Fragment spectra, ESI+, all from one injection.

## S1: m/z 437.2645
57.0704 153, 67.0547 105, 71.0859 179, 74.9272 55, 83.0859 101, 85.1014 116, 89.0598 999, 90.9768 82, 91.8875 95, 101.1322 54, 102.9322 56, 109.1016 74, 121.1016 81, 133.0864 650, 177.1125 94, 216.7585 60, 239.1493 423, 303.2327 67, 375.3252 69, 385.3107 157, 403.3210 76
Fragments with one fitting formula: 133.0864 C6H13O3+, 121.1016 C9H13+, 109.1016 C8H13+, 101.1322 C7H17+, 89.0598 C4H9O2+, 85.1014 C6H13+, 83.0859 C6H11+, 71.0859 C5H11+, 67.0547 C5H7+, 57.0704 C4H9+. Candidate ion formulas, none certain: C23H37N2O6+ (score 0.16, explains 71%). RT 6.3 min.

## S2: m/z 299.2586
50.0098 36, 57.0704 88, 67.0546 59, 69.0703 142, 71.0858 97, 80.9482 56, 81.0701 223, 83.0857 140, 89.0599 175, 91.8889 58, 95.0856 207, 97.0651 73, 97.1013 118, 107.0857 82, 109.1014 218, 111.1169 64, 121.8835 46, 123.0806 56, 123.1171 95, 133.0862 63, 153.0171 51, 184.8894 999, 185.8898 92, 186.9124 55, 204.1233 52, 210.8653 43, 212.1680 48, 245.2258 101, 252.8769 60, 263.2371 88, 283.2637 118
Composition C18H35O3+; not identified further. RT 6.3 min.
Peaks:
  57.0704 C4H9+
  67.0546 C5H7+
  69.0703 C5H9+
  71.0858 C5H11+
  81.0701 C6H9+
  83.0857 C6H11+
  95.0856 C7H11+
  97.0651 C6H9O+
  97.1013 C7H13+
  107.0857 C8H11+
  109.1014 C8H13+
  111.1169 C8H15+
  123.0806 C8H11O+
  123.1171 C9H15+
  263.2371 C18H31O+ (2 H2O lost)

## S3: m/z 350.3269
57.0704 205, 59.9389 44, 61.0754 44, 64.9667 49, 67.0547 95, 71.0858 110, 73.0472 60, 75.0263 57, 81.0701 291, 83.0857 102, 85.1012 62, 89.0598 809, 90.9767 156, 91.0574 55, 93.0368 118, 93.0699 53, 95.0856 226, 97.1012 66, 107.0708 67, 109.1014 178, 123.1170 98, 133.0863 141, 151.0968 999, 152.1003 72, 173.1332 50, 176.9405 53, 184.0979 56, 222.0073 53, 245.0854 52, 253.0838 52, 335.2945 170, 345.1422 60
[M+NH4]+ of C19H40O4; a weak lead is 2-[2-(2-tridecoxyethoxy)ethoxy]ethanol, CCCCCCCCCCCCCOCCOCCOCCO or something close to it. RT 6.3 min.
Structure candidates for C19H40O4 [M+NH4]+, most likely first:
  38% 2-[2-(2-tridecoxyethoxy)ethoxy]ethanol, CCCCCCCCCCCCCOCCOCCOCCO
  5% 2-[2-(2-tridecan-2-yloxyethoxy)ethoxy]ethanol, CCCCCCCCCCCC(C)OCCOCCOCCO
  4% 2-[2-[2-(11-methyldodecoxy)ethoxy]ethoxy]ethanol, CC(C)CCCCCCCCCCOCCOCCOCCO
  53% none of these
Peaks:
  57.0704 C4H9+
  67.0547 C5H7+
  71.0858 C5H11+
  81.0701 C6H9+
  83.0857 C6H11+
  85.1012 C6H13+
  93.0699 C7H9+
  95.0856 C7H11+
  97.1012 C7H13+
  107.0708 C4H11O3+
  109.1014 C8H13+
  123.1170 C9H15+
  151.0968 C6H15O4+

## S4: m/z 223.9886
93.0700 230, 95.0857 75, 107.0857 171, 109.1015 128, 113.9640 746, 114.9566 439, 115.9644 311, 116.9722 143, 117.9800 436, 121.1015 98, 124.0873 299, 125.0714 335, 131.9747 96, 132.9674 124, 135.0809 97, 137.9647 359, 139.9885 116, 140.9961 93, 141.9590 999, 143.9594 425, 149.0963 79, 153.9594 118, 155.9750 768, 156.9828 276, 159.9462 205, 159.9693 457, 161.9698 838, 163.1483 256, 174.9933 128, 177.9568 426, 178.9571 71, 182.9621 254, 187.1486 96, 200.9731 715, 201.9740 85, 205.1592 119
Reads as inorganic or metal-containing ion. RT 6.3 min.

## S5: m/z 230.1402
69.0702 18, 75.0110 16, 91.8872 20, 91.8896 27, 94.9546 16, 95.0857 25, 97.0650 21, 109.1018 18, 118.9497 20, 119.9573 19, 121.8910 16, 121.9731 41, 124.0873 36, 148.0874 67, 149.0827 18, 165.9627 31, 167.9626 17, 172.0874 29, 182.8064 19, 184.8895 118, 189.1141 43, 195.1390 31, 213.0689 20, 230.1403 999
Tentative composition C12H16N5+. A better scan would help confirm this. RT 6.3 min.

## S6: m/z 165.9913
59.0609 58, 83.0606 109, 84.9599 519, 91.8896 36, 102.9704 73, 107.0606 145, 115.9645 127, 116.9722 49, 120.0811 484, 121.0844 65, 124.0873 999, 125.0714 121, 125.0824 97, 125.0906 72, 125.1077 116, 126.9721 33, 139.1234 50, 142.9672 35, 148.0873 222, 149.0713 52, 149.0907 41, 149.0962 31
No annotation. RT 6.3 min.

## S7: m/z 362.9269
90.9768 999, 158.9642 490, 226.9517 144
Probably not a sample metabolite as such: salt cluster ion, C5H5O10Na6+. RT 6.4 min.

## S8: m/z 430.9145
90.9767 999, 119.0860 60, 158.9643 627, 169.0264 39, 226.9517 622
Probably not a sample metabolite as such: salt cluster ion, C6H6O12Na7+. RT 6.4 min.

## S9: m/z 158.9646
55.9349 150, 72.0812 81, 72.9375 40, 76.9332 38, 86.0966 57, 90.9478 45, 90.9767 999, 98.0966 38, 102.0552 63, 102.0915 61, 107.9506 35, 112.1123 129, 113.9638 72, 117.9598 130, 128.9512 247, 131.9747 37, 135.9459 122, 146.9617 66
Reads as inorganic or metal-containing ion. RT 6.4 min.

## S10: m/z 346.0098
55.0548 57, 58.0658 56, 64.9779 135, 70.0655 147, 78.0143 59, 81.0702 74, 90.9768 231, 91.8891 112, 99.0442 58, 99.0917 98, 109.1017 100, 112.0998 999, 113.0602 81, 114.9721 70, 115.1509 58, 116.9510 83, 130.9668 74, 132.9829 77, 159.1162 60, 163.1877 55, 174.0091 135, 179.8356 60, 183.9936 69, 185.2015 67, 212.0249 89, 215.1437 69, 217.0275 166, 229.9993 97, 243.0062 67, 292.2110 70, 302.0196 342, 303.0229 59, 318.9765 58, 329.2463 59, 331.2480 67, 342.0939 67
Probably not a sample metabolite as such: iron adduct ion, FeC10H14N2O8+. A better scan would help confirm this. RT 6.4 min.

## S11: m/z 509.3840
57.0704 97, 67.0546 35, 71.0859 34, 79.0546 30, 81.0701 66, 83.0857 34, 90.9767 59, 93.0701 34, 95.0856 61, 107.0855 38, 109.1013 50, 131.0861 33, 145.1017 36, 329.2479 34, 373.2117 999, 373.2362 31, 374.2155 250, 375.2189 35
Tentative composition C30H53O6+. The call may need more than this one scan. Some main peaks are unassigned, so the spectrum may be mixed. RT 6.4 min.

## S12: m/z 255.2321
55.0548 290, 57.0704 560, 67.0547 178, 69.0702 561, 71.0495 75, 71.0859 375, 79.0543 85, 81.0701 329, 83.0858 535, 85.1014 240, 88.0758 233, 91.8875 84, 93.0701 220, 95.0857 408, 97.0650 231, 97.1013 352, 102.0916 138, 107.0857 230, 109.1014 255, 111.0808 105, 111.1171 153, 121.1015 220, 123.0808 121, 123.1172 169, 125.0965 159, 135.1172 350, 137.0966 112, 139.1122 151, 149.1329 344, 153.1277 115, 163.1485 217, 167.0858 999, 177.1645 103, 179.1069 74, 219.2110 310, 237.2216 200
Composition C16H31O2+; not identified further. Likely class: Fatty Acyls. RT 6.5 min.
Peaks:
  55.0548 C4H7+
  57.0704 C4H9+
  67.0547 C5H7+
  69.0702 C5H9+
  71.0495 C4H7O+
  71.0859 C5H11+
  79.0543 C6H7+
  81.0701 C6H9+
  83.0858 C6H11+
  85.1014 C6H13+
  93.0701 C7H9+
  95.0857 C7H11+
  97.0650 C6H9O+
  97.1013 C7H13+
  107.0857 C8H11+
  109.1014 C8H13+
  111.0808 C7H11O+
  111.1171 C8H15+
  121.1015 C9H13+
  123.0808 C8H11O+
  123.1172 C9H15+
  125.0965 C8H13O+
  135.1172 C10H15+
  137.0966 C9H13O+
  139.1122 C9H15O+
  153.1277 C10H17O+
  177.1645 C13H21+ (C3H10O2 lost)
  219.2110 C16H27+ (2 H2O lost)
  237.2216 C16H29O+ (H2O lost)

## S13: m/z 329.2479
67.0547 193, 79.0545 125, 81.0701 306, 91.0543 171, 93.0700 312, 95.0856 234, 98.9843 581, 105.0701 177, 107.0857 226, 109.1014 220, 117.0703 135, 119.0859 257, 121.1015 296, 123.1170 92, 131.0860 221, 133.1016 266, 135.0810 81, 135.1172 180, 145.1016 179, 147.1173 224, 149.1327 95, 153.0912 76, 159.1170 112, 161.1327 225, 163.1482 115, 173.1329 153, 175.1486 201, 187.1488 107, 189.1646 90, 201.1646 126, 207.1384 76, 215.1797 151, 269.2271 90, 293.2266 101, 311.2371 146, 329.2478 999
Composition C22H33O2+; not identified further. Likely class: Fatty Acyls. RT 6.5 min.
Peaks:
  67.0547 C5H7+
  79.0545 C6H7+
  81.0701 C6H9+
  91.0543 C7H7+
  93.0700 C7H9+
  95.0856 C7H11+
  105.0701 C8H9+
  107.0857 C8H11+
  109.1014 C8H13+
  117.0703 C9H9+
  119.0859 C9H11+
  121.1015 C9H13+
  123.1170 C9H15+
  131.0860 C10H11+
  133.1016 C10H13+
  135.0810 C9H11O+
  135.1172 C10H15+
  145.1016 C11H13+
  147.1173 C11H15+
  149.1327 C11H17+
  153.0912 C9H13O2+
  159.1170 C12H15+
  161.1327 C12H17+
  163.1482 C12H19+
  173.1329 C13H17+
  175.1486 C13H19+
  187.1488 C14H19+
  189.1646 C14H21+
  201.1646 C15H21+
  207.1384 C13H19O2+
  215.1797 C16H23+
  269.2271 C20H29+ (C2H4O2 lost)
  293.2266 C22H29+ (2 H2O lost)
  311.2371 C22H31O+ (H2O lost)
  329.2478 C22H33O2+ precursor

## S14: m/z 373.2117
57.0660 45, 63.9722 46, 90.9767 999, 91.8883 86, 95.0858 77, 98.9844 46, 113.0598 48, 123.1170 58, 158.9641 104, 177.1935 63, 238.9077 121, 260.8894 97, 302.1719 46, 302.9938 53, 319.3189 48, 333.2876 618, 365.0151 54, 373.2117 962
Fragments with one fitting formula: 123.1170 C9H15+, 95.0858 C7H11+. RT 6.5 min.

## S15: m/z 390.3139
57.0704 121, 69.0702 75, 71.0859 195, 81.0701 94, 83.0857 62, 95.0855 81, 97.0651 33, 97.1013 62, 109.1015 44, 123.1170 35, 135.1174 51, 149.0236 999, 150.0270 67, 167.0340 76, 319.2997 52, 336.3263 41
Fragments with one fitting formula: 135.1174 C10H15+, 97.1013 C7H13+, 95.0855 C7H11+, 83.0857 C6H11+, 81.0701 C6H9+, 71.0859 C5H11+, 69.0702 C5H9+, 57.0704 C4H9+. RT 6.5 min.

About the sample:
Sample origin: Homo sapiens
Mass spectrometer: Q Exactive
Study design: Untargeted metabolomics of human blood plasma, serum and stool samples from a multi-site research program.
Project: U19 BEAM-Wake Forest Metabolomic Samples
Tags: Serum, Plasma, Fecal
